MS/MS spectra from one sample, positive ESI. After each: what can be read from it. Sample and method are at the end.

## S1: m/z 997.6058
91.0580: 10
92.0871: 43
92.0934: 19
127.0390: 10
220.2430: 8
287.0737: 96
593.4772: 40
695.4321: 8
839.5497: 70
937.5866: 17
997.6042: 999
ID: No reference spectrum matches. Formula: undetermined. Losses from the precursor: C2H4O2 to 937.5866. Small ions: 127.0390 C6H7O3+. Energy setting: 27.5.

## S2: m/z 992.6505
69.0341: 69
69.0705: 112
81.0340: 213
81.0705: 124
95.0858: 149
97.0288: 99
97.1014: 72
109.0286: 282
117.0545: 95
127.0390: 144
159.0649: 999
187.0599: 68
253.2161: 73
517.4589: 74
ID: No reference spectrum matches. Formula: undetermined. Small ions: 127.0390 C6H7O3+, 109.0286 C6H5O2+, 95.0858 C7H11+, 81.0705 C6H9+, 81.0340 C5H5O+. Energy setting: 27.5.

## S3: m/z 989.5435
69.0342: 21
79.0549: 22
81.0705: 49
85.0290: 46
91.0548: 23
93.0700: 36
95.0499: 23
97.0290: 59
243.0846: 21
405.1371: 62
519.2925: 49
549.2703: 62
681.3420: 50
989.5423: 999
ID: Fragment formulas: 549.2703 C29H41O10+, 405.1371 C15H26NaO11+, 97.0290 C5H5O2+, 81.0705 C6H9+. Ion formula probably C51H82NaO17+. Estimated probability 0.62. Energy setting: 27.5.

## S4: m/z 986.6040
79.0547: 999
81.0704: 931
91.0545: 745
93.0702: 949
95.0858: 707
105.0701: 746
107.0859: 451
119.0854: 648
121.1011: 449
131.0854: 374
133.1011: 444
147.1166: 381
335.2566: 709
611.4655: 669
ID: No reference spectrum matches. Formula: undetermined. Small ions: 105.0701 C8H9+, 93.0702 C7H9+, 91.0545 C7H7+, 81.0704 C6H9+, 79.0547 C6H7+. Energy setting: 27.5.

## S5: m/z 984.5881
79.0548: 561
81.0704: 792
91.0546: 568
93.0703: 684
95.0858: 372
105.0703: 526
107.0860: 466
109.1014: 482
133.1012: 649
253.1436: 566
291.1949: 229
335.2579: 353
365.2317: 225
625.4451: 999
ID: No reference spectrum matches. Formula: undetermined. Small ions: 133.1012 C10H13+, 93.0703 C7H9+, 91.0546 C7H7+, 81.0704 C6H9+, 79.0548 C6H7+. Energy setting: 27.5.

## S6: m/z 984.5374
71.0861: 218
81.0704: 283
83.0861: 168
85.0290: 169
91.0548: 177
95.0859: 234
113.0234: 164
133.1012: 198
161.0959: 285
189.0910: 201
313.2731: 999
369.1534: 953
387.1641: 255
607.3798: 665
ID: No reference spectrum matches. Formula: undetermined. Small ions: 133.1012 C10H13+, 95.0859 C7H11+, 91.0548 C7H7+, 81.0704 C6H9+, 71.0861 C5H11+. Energy setting: 27.5.

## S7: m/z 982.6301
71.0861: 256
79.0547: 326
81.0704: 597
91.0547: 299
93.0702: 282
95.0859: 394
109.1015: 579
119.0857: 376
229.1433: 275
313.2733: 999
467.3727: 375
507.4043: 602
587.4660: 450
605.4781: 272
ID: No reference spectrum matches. Formula: undetermined. Small ions: 119.0857 C9H11+, 109.1015 C8H13+, 95.0859 C7H11+, 81.0704 C6H9+, 79.0547 C6H7+. Energy setting: 27.5.

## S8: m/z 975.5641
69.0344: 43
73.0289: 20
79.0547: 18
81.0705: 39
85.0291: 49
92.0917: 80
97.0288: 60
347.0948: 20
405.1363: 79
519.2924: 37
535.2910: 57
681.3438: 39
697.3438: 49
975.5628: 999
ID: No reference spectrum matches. Formula: undetermined. Small ions: 97.0288 C5H5O2+, 85.0291 C4H5O2+, 81.0705 C6H9+, 79.0547 C6H7+, 73.0289 C3H5O2+. Energy setting: 27.5.

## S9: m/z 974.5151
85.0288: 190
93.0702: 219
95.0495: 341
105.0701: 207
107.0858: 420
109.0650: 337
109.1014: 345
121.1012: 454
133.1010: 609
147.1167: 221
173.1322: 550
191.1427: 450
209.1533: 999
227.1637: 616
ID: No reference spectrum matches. Formula: undetermined. Small ions: 173.1322 C13H17+, 133.1010 C10H13+, 121.1012 C9H13+, 109.1014 C8H13+, 107.0858 C8H11+. Energy setting: 27.5.

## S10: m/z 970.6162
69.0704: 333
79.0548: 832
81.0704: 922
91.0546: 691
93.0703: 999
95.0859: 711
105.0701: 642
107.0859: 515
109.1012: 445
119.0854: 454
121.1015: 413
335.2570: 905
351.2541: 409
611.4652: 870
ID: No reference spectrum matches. Formula: undetermined. Small ions: 95.0859 C7H11+, 93.0703 C7H9+, 91.0546 C7H7+, 81.0704 C6H9+, 79.0548 C6H7+. Energy setting: 27.5.

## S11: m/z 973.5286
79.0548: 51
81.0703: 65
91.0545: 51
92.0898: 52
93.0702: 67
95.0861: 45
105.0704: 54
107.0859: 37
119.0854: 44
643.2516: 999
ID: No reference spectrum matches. Formula: undetermined. Small ions: 105.0704 C8H9+, 93.0702 C7H9+, 91.0545 C7H7+, 81.0703 C6H9+, 79.0548 C6H7+. Energy setting: 27.5.

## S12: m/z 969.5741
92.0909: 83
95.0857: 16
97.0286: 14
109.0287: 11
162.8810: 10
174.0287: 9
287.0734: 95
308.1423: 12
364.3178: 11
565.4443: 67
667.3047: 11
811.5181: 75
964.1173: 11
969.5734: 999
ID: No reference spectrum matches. Formula: undetermined. Small ions: 109.0287 C6H5O2+, 97.0286 C5H5O2+, 95.0857 C7H11+. Energy setting: 27.5.

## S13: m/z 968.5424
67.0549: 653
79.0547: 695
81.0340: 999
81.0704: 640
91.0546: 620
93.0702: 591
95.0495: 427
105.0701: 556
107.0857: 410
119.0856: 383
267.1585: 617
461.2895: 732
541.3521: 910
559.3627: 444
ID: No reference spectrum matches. Formula: undetermined. Small ions: 91.0546 C7H7+, 81.0704 C6H9+, 81.0340 C5H5O+, 79.0547 C6H7+, 67.0549 C5H7+. Energy setting: 27.5.

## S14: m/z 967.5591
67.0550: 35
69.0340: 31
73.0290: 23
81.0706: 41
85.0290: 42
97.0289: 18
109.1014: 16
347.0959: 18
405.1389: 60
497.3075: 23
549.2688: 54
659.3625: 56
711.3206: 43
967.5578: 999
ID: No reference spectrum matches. Formula: undetermined. Small ions: 97.0289 C5H5O2+, 85.0290 C4H5O2+, 81.0706 C6H9+, 73.0290 C3H5O2+, 69.0340 C4H5O+. Energy setting: 27.5.

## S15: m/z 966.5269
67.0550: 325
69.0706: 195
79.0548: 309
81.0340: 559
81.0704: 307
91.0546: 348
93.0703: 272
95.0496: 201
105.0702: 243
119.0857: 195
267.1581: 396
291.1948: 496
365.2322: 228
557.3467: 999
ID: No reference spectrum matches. Formula: undetermined. Small ions: 93.0703 C7H9+, 91.0546 C7H7+, 81.0704 C6H9+, 81.0340 C5H5O+, 79.0548 C6H7+. Energy setting: 27.5.

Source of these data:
Organism listed for the study: Prunus persica
Instrument: Q Exactive
Title: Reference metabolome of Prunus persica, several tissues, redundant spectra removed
